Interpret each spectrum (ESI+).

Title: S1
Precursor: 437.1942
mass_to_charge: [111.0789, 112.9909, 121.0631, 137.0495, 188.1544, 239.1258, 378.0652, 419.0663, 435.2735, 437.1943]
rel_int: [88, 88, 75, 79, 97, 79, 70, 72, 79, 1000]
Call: Ion formula probably C24H30NaO6+. Observed at 361 s.

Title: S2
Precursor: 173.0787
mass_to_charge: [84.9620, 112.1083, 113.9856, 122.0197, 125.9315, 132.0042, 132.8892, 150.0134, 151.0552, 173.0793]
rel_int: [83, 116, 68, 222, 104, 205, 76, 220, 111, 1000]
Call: Ion formula probably C6H14NaO4+. The call may need more than this one scan. Observed at 361 s.

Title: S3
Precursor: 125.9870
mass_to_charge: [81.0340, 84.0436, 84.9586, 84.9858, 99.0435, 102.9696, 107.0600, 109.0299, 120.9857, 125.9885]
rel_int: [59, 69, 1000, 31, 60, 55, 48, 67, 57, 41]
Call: Probably not a sample metabolite as such: calcium adduct ion, CaC3H4NO2+. Estimated probability 0.65. Observed at 365 s.

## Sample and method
Acquired on: maXis 4G
Run type: blank
Method: maXis 4G LC-MS
Dataset: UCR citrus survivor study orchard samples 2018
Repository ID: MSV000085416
